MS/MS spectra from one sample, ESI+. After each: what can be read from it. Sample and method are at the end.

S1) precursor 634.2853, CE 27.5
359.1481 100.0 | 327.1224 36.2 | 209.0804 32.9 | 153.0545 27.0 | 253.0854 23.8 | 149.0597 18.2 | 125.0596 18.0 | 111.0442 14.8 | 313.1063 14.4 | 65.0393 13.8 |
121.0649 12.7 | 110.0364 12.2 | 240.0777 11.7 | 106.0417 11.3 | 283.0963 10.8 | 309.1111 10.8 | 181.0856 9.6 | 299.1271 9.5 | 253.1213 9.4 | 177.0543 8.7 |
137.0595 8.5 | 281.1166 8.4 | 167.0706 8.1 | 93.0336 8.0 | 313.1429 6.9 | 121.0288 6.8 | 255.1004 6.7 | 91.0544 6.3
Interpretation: C32H44NO12+; most likely C32H40O12 as [M+NH4]+. No structure assigned.
Possible structures for C32H40O12 [M+NH4]+ (probability): COc1cc(C(O)C(CO)Oc2c(OC)cc(C3Oc4c(OC)cc(CCCO)cc4C3CO)cc2OC)cc(OC)c1O (in silico) (15%); not listed (85%)
Annotated peaks: 65.0393 C5H5+; 91.0544 C7H7+; 93.0336 C6H5O+; 106.0417 C7H6O+•; 110.0364 C6H6O2+•; 111.0442 C6H7O2+; 121.0288 C7H5O2+; 121.0649 C8H9O+; 125.0596 C7H9O2+; 137.0595 C8H9O2+; 149.0597 C9H9O2+; 153.0545 C8H9O3+; 167.0706 C9H11O3+; 177.0543 C10H9O3+; 181.0856 C10H13O3+; 209.0804 C11H13O4+; 240.0777 C15H12O3+•; 253.0854 C16H13O3+; 283.0963 C17H15O4+; 313.1429 C19H21O4+; 327.1224 C19H19O5+

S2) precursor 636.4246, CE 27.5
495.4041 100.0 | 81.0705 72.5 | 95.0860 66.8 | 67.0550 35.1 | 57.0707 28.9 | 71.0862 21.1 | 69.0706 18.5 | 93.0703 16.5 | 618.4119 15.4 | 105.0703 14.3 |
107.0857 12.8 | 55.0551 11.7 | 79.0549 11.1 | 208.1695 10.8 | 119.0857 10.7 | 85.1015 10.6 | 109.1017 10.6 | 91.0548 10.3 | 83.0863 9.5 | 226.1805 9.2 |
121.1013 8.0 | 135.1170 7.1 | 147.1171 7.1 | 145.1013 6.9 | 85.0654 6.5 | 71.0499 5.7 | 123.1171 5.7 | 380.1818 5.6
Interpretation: Tentatively the lipid PE 27:1;O (C32H62NO9P, [M+H]+).
Annotated peaks: 55.0551 C4H7+; 57.0707 C4H9+; 67.0550 C5H7+; 69.0706 C5H9+; 71.0499 C4H7O+; 71.0862 C5H11+; 79.0549 C6H7+; 81.0705 C6H9+; 83.0863 C6H11+; 85.0654 C5H9O+; 85.1015 C6H13+; 91.0548 C7H7+; 93.0703 C7H9+; 95.0860 C7H11+; 105.0703 C8H9+; 107.0857 C8H11+; 109.1017 C8H13+; 119.0857 C9H11+; 121.1013 C9H13+; 123.1171 C9H15+; 135.1170 C10H15+; 145.1013 C11H13+; 147.1171 C11H15+; 208.1695 C13H22NO+; 226.1805 C13H24NO2+; 495.4041 C30H55O5+; 618.4119 C32H61NO8P+ loss of H2O

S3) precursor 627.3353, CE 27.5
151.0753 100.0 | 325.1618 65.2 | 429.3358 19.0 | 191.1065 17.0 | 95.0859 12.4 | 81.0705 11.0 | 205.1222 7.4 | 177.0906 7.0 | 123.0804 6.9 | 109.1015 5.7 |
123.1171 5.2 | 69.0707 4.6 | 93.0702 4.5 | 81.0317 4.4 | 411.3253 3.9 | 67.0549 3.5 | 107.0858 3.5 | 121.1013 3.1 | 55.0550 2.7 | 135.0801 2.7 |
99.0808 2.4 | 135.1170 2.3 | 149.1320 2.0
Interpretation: Fragments with one fitting formula: 123.1171 C9H15+, 123.0804 C8H11O+, 109.1015 C8H13+, 95.0859 C7H11+, 81.0705 C6H9+. Formula candidates: C30H52NaO12+ 0.37.

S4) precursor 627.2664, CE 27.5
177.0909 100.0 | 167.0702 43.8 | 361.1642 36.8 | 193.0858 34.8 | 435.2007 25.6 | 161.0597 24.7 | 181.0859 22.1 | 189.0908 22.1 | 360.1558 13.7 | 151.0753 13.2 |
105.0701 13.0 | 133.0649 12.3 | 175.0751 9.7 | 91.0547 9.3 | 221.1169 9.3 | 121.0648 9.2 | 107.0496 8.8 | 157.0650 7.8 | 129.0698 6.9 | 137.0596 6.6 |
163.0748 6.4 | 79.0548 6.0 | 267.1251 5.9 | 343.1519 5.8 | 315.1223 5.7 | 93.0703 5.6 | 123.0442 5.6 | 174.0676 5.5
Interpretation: Fragments with one fitting formula: 129.0698 C10H9+, 123.0442 C7H7O2+, 121.0648 C8H9O+, 107.0496 C7H7O+, 105.0701 C8H9+, 93.0703 C7H9+, 91.0547 C7H7+, 79.0548 C6H7+. Formula candidates: C30H43O14+ 0.25.

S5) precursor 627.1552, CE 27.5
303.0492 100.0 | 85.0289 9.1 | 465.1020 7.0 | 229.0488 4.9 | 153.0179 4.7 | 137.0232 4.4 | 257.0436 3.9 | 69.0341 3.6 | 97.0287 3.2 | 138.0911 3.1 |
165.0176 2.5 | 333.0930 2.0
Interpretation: Composition C27H31O17+; not identified further.

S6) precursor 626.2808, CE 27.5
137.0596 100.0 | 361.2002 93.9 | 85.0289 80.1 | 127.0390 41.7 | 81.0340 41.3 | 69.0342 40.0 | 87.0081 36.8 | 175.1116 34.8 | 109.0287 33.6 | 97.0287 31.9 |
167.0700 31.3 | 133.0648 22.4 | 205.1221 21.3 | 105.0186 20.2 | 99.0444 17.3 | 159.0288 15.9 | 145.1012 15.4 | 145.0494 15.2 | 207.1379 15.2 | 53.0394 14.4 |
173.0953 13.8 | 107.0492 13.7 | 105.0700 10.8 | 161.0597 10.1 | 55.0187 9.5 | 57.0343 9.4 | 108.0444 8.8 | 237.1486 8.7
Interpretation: Best ion formula, uncertain: C30H44NO13+.
Annotated peaks: 53.0394 C4H5+; 55.0187 C3H3O+; 57.0343 C3H5O+; 69.0342 C4H5O+; 81.0340 C5H5O+; 85.0289 C4H5O2+; 87.0081 C3H3O3+; 97.0287 C5H5O2+; 99.0444 C5H7O2+; 105.0186 C3H5O4+; 105.0700 C8H9+; 107.0492 C7H7O+; 109.0287 C6H5O2+; 127.0390 C6H7O3+; 133.0648 C9H9O+; 137.0596 C8H9O2+; 145.0494 C6H9O4+; 145.1012 C11H13+; 159.0288 C6H7O5+; 161.0597 C10H9O2+; 167.0700 C9H11O3+; 175.1116 C12H15O+; 205.1221 C13H17O2+; 207.1379 C13H19O2+; 237.1486 C14H21O3+

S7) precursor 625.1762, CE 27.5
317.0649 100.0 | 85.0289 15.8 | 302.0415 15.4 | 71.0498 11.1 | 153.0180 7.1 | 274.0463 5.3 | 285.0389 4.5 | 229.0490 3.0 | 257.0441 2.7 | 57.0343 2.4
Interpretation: Composition C28H33O16+; not identified further.

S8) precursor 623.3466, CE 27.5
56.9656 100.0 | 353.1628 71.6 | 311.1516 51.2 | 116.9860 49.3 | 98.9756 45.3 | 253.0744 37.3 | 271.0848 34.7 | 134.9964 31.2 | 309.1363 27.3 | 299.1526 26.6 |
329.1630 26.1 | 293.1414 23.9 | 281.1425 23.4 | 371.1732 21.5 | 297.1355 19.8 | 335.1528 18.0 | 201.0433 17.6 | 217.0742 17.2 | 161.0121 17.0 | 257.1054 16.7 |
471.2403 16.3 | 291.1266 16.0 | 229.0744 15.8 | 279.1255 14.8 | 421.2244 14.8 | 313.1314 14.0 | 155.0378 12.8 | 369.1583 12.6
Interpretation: Unassigned.

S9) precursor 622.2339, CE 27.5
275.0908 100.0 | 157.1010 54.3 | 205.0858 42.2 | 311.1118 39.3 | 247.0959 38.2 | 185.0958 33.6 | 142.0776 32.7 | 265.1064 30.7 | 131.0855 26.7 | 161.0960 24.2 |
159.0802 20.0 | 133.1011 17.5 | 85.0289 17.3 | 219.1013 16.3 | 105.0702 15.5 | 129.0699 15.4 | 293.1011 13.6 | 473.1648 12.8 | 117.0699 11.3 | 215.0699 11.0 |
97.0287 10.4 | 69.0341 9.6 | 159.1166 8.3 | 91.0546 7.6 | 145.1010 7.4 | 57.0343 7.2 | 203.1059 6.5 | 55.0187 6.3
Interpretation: Composition C26H40NO16+; not identified further.
Annotated peaks: 55.0187 C3H3O+; 57.0343 C3H5O+; 69.0341 C4H5O+; 85.0289 C4H5O2+; 91.0546 C7H7+; 97.0287 C5H5O2+; 105.0702 C8H9+; 117.0699 C9H9+; 129.0699 C10H9+; 131.0855 C10H11+; 133.1011 C10H13+; 142.0776 C11H10+•; 145.1010 C11H13+; 157.1010 C12H13+; 159.0802 C11H11O+; 159.1166 C12H15+; 161.0960 C11H13O+; 185.0958 C13H13O+; 205.0858 C12H13O3+; 215.0699 C13H11O3+; 219.1013 C13H15O3+; 247.0959 C14H15O4+; 473.1648 C21H29O12+

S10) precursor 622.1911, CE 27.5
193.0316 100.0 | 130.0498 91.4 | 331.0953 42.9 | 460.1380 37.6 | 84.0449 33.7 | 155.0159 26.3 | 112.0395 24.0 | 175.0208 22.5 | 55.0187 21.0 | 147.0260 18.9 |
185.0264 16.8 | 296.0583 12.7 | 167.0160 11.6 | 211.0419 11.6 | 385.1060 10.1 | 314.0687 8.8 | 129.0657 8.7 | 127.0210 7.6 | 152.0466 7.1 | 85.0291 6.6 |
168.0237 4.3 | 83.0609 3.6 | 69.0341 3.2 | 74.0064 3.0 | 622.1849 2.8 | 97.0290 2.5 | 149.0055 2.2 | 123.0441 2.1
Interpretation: Mass differences fit C6H10O5 to 460.1380. Fragments with one fitting formula: 130.0498 C5H8NO3+, 129.0657 C5H9N2O2+, 112.0395 C5H6NO2+, 85.0291 C4H5O2+, 84.0449 C4H6NO+.

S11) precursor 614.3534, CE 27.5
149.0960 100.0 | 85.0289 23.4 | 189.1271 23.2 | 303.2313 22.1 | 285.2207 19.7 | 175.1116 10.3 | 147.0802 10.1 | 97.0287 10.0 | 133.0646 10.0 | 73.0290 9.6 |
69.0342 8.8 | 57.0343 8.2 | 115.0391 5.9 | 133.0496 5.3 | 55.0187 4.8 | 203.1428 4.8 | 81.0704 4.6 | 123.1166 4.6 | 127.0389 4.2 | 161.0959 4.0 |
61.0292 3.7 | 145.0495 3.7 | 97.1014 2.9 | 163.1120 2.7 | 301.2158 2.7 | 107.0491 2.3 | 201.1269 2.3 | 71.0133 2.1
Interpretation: Best ion formula, uncertain: C31H52NO11+.
Possible structures for C31H48O11 [M+NH4]+ (probability): CC1=C(CCc2ccoc2)C2(C)CCC(OC3OC(CO)C(O)C(O)C3OC3OCC(O)C(O)C3O)C(C)(C)C2CC1 (6%); CC1=C(CCc2ccoc2)C2(C)CCC(OC3OC(CO)C(O)C(O)C3OC3OC(CO)C(O)C3O)C(C)(C)C2CC1 (4%); not listed (90%)
Annotated peaks: 55.0187 C3H3O+; 57.0343 C3H5O+; 69.0342 C4H5O+; 73.0290 C3H5O2+; 81.0704 C6H9+; 85.0289 C4H5O2+; 97.0287 C5H5O2+; 115.0391 C5H7O3+; 123.1166 C9H15+; 127.0389 C6H7O3+; 133.0496 C5H9O4+; 133.0646 C9H9O+; 147.0802 C10H11O+; 149.0960 C10H13O+; 161.0959 C11H13O+; 175.1116 C12H15O+; 189.1271 C13H17O+; 203.1428 C14H19O+; 303.2313 C20H31O2+

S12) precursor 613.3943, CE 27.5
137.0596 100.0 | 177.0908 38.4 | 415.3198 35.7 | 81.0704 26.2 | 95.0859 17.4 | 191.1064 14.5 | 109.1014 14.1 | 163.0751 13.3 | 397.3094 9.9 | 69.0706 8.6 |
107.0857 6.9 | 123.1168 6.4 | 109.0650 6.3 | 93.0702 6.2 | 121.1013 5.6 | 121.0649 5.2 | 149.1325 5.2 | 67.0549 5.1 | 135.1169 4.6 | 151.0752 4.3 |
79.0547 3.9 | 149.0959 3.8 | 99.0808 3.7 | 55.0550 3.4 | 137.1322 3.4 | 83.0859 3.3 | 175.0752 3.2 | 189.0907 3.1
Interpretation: C33H57O10+; most likely C33H56O10 as [M+H]+. No structure assigned.
Annotated peaks: 67.0549 C5H7+; 69.0706 C5H9+; 81.0704 C6H9+; 93.0702 C7H9+; 95.0859 C7H11+; 107.0857 C8H11+; 109.0650 C7H9O+; 109.1014 C8H13+; 121.0649 C8H9O+; 121.1013 C9H13+; 123.1168 C9H15+; 135.1169 C10H15+; 137.0596 C8H9O2+; 149.1325 C11H17+; 151.0752 C9H11O2+; 163.0751 C10H11O2+; 177.0908 C11H13O2+; 191.1064 C12H15O2+

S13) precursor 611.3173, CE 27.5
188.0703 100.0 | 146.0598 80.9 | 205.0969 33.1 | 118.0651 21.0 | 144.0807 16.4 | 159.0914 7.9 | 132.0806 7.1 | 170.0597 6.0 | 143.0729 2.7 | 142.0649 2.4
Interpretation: Fragments with one fitting formula: 159.0914 C10H11N2+, 146.0598 C9H8NO+, 144.0807 C10H10N+, 132.0806 C9H10N+, 118.0651 C8H8N+. Formula candidates: C30H47N2O11+ 0.39.

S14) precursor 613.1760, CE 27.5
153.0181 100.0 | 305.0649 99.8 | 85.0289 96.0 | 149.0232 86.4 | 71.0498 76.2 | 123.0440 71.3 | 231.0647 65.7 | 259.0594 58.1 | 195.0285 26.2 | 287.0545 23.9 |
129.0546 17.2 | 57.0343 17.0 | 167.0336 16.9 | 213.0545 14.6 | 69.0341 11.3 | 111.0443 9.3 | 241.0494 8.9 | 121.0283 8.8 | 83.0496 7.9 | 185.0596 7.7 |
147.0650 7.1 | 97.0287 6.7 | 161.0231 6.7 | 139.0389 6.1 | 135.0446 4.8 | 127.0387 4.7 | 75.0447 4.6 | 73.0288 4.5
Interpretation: [M+H]+ of C27H32O16; a weak lead is CC1OC(OCC2OC(Oc3cc(O)c4c(c3)OC(c3ccc(O)c(O)c3)C(O)C4=O)C(O)C(O)C2O)C(O)C(O)C1O or something close to it. Class: Flavonoids.
Annotated peaks: 57.0343 C3H5O+; 69.0341 C4H5O+; 71.0498 C4H7O+; 73.0288 C3H5O2+; 75.0447 C3H7O2+; 83.0496 C5H7O+; 85.0289 C4H5O2+; 97.0287 C5H5O2+; 111.0443 C6H7O2+; 121.0283 C7H5O2+; 123.0440 C7H7O2+; 127.0387 C6H7O3+; 129.0546 C6H9O3+; 135.0446 C8H7O2+; 139.0389 C7H7O3+; 147.0650 C6H11O4+; 149.0232 C8H5O3+; 153.0181 C7H5O4+; 161.0231 C9H5O3+; 167.0336 C8H7O4+; 185.0596 C12H9O2+; 195.0285 C9H7O5+; 213.0545 C13H9O3+; 231.0647 C13H11O4+; 241.0494 C14H9O4+; 287.0545 C15H11O6+

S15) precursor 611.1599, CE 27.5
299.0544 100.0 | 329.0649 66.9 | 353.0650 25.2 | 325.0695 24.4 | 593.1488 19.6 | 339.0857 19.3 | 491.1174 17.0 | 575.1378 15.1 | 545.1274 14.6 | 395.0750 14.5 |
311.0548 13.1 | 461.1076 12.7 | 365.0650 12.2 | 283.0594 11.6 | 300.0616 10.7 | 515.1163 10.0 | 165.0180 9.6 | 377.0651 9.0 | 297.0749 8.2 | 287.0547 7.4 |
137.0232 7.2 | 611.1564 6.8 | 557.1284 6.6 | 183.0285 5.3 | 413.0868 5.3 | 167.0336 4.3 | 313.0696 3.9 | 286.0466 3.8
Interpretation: Composition C27H31O16+; not identified further.

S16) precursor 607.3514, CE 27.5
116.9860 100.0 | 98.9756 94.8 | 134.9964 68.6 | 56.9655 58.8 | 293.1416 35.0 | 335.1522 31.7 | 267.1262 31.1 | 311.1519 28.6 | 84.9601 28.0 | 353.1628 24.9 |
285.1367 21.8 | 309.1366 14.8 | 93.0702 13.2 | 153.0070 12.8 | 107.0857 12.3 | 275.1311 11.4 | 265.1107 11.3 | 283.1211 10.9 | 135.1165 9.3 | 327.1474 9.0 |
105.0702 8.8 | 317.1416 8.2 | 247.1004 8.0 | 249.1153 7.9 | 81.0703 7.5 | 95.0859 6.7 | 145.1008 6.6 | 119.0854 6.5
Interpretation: Fragments with one fitting formula: 135.1165 C10H15+, 119.0854 C9H11+, 107.0857 C8H11+, 105.0702 C8H9+, 95.0859 C7H11+, 93.0702 C7H9+, 81.0703 C6H9+.

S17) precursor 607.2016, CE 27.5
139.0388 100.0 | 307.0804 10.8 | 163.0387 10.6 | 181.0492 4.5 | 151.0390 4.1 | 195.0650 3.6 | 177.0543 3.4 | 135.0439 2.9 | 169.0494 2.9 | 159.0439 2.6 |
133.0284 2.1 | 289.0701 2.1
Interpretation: Best ion formula, uncertain: C29H35O14+.
Annotated peaks: 139.0388 C7H7O3+; 151.0390 C8H7O3+; 163.0387 C9H7O3+; 181.0492 C9H9O4+

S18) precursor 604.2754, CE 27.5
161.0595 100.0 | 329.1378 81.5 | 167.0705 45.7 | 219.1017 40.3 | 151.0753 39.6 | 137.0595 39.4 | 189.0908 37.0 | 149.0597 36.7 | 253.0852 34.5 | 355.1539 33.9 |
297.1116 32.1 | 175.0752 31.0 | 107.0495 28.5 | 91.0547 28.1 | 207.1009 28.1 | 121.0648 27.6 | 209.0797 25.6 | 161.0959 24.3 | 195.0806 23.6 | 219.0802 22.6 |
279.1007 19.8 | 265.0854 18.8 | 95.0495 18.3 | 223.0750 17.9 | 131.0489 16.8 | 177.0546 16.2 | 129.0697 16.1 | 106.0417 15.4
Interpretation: C31H42NO11+; most likely C31H38O11 as [M+NH4]+. No structure assigned.
Possible structures for C31H38O11 [M+NH4]+ (probability): COc1cc(C(O)C(CO)Oc2c(OC)cc(C3Oc4c(OC)cc(CCCO)cc4C3CO)cc2OC)ccc1O (38%); COc1cc(C(O)C(CO)Oc2c(OC)cc(C3OC(CO)c4cc(CCCO)cc(OC)c43)cc2OC)ccc1O (4%); COc1cc(CC2COC(c3cc(OC)c(OC(CO)C(O)c4ccc(O)c(OC)c4)c(OC)c3)C2CO)ccc1O (4%); not listed (54%)
Annotated peaks: 91.0547 C7H7+; 95.0495 C6H7O+; 106.0417 C7H6O+•; 107.0495 C7H7O+; 121.0648 C8H9O+; 129.0697 C10H9+; 131.0489 C9H7O+; 137.0595 C8H9O2+; 149.0597 C9H9O2+; 151.0753 C9H11O2+; 161.0595 C10H9O2+; 161.0959 C11H13O+; 167.0705 C9H11O3+; 175.0752 C11H11O2+; 177.0546 C10H9O3+; 189.0908 C12H13O2+; 195.0806 C14H11O+; 207.1009 C12H15O3+; 219.0802 C16H11O+; 219.1017 C13H15O3+; 223.0750 C15H11O2+; 265.0854 C17H13O3+; 297.1116 C18H17O4+; 329.1378 C19H21O5+; 355.1539 C21H23O5+

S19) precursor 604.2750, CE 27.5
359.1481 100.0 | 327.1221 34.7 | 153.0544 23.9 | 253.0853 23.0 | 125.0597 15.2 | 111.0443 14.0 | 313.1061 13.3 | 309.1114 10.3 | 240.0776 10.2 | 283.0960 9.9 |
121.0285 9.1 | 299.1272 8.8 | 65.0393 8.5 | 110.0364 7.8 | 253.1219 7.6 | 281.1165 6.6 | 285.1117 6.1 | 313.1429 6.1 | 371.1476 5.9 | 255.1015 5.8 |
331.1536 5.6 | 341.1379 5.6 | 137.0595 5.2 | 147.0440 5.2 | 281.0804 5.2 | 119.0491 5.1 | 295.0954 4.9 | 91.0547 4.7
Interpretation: Composition C31H42NO11+; not identified further.

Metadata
Species named by the depositors: Illicium henryi
Acquired on: Q Exactive
Dataset: Reference metabolome of Illicium henryi, several tissues, redundant spectra removed
